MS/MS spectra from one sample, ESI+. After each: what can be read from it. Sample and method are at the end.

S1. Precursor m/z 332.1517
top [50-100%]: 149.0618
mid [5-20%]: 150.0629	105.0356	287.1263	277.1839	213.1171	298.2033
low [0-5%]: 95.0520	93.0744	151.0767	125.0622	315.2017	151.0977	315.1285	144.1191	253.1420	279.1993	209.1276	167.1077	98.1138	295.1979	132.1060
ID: Ion formula probably C18H22NO5+. (p = 0.81). Eluted at 202 s.
Annotated peaks: 151.0767 C9H11O2+ loss of C9H11NO3; 149.0618 C9H9O2+ loss of C9H13NO3; 125.0622 C7H9O2+; 105.0356 C7H5O+

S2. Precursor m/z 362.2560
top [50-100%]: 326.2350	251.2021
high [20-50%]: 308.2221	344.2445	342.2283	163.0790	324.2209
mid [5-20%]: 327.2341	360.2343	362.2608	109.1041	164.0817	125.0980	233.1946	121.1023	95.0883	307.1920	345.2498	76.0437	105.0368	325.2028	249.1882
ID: Ion formula probably C18H36NO6+. (p = 0.79). Eluted at 207 s.
Annotated peaks: 362.2608 C18H36NO6+ precursor; 344.2445 C18H34NO5+ loss of H2O; 326.2350 C18H32NO4+ loss of 2 H2O; 251.2021 C16H27O2+ loss of C2H9NO4; 249.1882 C16H25O2+ loss of C2H11NO4; 125.0980 C8H13O+; 121.1023 C9H13+

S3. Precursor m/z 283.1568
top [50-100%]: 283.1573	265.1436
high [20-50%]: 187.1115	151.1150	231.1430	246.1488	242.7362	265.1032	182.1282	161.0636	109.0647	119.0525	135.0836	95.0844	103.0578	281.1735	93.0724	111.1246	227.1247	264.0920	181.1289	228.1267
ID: Ion formula probably C15H23O5+. Some main peaks are unassigned, so the spectrum may be mixed. Eluted at 208 s.

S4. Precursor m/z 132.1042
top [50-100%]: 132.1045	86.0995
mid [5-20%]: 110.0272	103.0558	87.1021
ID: Composition C6H14NO2+; not identified further. A better scan would help confirm this. Eluted at 208 s.

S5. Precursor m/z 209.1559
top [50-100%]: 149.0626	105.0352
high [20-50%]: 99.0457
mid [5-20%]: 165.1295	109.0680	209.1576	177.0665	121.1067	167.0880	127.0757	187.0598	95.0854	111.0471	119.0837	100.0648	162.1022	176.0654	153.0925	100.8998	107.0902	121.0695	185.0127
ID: Ion formula probably C13H21O2+. Possibly formed in the source. Eluted at 209 s.

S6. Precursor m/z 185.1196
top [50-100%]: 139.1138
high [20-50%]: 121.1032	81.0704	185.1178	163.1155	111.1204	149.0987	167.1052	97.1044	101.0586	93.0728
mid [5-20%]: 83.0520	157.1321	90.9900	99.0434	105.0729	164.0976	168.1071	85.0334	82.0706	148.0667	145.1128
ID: Composition C10H17O3+; not identified further. Eluted at 210 s.

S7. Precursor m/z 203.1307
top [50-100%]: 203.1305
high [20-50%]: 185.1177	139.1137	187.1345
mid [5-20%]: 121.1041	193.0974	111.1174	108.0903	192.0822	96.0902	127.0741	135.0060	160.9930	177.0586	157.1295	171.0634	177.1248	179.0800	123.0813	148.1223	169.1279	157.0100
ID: Ion formula probably C10H19O4+. Eluted at 212 s.

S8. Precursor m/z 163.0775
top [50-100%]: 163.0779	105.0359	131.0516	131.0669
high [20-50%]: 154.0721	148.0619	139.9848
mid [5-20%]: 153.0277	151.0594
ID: Ion formula probably C10H11O2+. A better scan would help confirm this. Eluted at 212 s.

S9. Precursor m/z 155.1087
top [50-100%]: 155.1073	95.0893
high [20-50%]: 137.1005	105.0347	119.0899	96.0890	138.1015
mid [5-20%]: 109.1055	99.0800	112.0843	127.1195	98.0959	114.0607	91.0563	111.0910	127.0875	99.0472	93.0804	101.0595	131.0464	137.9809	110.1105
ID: Ion formula probably C9H15O2+. Eluted at 214 s.

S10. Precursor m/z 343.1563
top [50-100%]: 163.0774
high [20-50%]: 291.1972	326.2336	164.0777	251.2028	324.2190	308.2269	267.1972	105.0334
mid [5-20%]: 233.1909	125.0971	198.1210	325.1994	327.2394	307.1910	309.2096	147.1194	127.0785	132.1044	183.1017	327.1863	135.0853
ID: Ion formula probably C20H23O5+. Some main peaks are unassigned, so the spectrum may be mixed. Eluted at 215 s.

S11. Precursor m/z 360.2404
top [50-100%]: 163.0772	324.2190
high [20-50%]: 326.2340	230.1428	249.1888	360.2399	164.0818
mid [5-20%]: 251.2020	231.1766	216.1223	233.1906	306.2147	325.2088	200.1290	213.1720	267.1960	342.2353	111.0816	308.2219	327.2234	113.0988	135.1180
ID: Candidate ion formulas, none certain: C18H34NO6+ (72% of fragment height). If C18H34NO6+: fragment formulas: 324.2190 C18H30NO4+, 267.1960 C16H27O3+, 251.2020 C16H27O2+, 249.1888 C16H25O2+, 233.1906 C16H25O+, 231.1766 C16H23O+, 230.1428 C11H20NO4+, 200.1290 C10H18NO3+, 163.0772 C10H11O2+, 135.1180 C10H15+, 111.0816 C7H11O+. Neutral losses: 2 H2O to 324.2190. Eluted at 223 s.

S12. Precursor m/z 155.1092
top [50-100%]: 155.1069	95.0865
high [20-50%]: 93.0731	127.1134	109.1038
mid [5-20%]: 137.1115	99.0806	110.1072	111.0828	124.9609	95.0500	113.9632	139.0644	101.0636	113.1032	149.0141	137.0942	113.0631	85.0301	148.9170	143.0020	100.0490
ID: Ion formula probably C9H15O2+. Eluted at 223 s.

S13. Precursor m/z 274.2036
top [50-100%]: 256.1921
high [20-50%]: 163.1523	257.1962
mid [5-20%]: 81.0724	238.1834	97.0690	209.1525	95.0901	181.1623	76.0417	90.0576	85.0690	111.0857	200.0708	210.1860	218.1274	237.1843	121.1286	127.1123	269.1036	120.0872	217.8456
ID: Composition C14H28NO4+; not identified further. Some main peaks are unassigned, so the spectrum may be mixed. Eluted at 225 s.

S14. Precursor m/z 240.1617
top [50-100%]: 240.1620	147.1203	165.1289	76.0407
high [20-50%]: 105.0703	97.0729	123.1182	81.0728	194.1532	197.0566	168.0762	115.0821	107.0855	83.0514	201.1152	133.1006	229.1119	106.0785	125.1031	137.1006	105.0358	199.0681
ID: Ion formula probably C13H22NO3+. Eluted at 226 s.

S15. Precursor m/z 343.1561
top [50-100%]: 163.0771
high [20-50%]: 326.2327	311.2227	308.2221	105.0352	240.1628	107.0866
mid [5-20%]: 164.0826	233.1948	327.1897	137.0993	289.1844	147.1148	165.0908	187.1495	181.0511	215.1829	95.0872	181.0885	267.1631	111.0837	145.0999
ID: Ion C20H23O5+, likely [M+H]+ of C20H22O5; structure open. Eluted at 229 s.

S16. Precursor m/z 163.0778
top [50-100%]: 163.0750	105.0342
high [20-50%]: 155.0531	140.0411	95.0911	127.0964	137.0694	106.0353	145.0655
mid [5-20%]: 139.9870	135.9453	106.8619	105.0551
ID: Ion formula probably C10H11O2+. A better scan would help confirm this. Eluted at 229 s.

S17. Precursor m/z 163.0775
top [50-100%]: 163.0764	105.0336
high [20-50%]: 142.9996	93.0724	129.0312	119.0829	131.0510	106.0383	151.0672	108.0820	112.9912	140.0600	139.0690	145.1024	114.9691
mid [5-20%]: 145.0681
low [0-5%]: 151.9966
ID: Ion formula probably C10H11O2+. A better scan would help confirm this. Eluted at 231 s.

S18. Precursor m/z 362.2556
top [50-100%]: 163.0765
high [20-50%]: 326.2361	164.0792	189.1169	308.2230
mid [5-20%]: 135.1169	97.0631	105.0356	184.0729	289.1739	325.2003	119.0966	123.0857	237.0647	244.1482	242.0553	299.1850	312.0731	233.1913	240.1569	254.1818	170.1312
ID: Candidate ion formulas, none certain: C18H36NO6+ (61% of fragment height). Neutral losses: 2 H2O to 326.2361, 3 H2O to 308.2230. Eluted at 233 s.

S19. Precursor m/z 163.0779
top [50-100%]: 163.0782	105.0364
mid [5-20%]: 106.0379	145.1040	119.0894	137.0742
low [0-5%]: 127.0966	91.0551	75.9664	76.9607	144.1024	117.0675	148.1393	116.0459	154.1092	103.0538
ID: Composition C10H11O2+; not identified further. A better scan would help confirm this. Eluted at 235 s.

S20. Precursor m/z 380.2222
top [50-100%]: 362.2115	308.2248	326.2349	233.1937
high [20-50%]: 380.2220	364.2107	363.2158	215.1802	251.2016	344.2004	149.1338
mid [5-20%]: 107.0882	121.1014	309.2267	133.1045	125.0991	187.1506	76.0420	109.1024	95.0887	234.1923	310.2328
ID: Ion formula probably C19H30N3O5+. This spectrum alone may not be enough to confirm it. (p = 0.69). Eluted at 237 s.
Annotated peaks: 380.2220 C19H30N3O5+ precursor; 362.2115 C19H28N3O4+ loss of H2O; 344.2004 C19H26N3O3+ loss of 2 H2O; 308.2248 C18H30NO3+ loss of CN2O2; 251.2016 C16H27O2+ loss of C3H3N3O3; 233.1937 C16H25O+ loss of C3H5N3O4; 215.1802 C16H23+ loss of C3H7N3O5; 187.1506 C14H19+ loss of C5H11N3O5; 149.1338 C11H17+; 121.1014 C9H13+; 109.1024 C8H13+
Ranked candidates for C19H29N3O5 [M+H]+: COC(=O)C(CC(C)C)NC(=O)C(Cc1ccccc1)NC(=O)C(N)CO (in silico) (0.09); CCC(C)C(NC(=O)C(Cc1ccccc1)NC(=O)C(N)CO)C(=O)OC (in silico) (0.06); other (0.85)

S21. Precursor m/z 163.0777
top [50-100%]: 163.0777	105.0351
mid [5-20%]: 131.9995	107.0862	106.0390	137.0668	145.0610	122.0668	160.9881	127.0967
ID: Ion formula probably C10H11O2+. (p = 0.58). Eluted at 237 s.
Annotated peaks: 163.0777 C10H11O2+ precursor; 107.0862 C8H11+ loss of C2O2; 105.0351 C7H5O+ loss of C3H6O
Ranked candidates for C10H10O2 [M+H]+: Benzoylacetone, CC(=O)CC(=O)c1ccccc1 (0.40); other (0.60)

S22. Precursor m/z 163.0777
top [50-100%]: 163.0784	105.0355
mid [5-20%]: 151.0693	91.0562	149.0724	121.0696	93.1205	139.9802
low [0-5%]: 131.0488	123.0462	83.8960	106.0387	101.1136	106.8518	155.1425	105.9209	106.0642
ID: Composition C10H11O2+; not identified further. A better scan would help confirm this. (p = 0.96). Eluted at 239 s.
Annotated peaks: 163.0784 C10H11O2+ precursor; 131.0488 C9H7O+ loss of CH4O; 123.0462 C7H7O2+ loss of C3H4; 105.0355 C7H5O+ loss of C3H6O; 91.0562 C7H7+ loss of C3H4O2
Ranked candidates for C10H10O2 [M+H]+: Allyl benzoate, C=CCOC(=O)c1ccccc1 (0.26); Benzoylacetone, CC(=O)CC(=O)c1ccccc1 (0.04); other (0.70)

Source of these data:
Source: Homo sapiens
Acquired on: maXis
Preparation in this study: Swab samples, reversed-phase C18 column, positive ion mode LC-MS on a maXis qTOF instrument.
Method: C18 column, positive mode, maXis
Material: swab, ear
Title: Surferbiome Morocco
Accession: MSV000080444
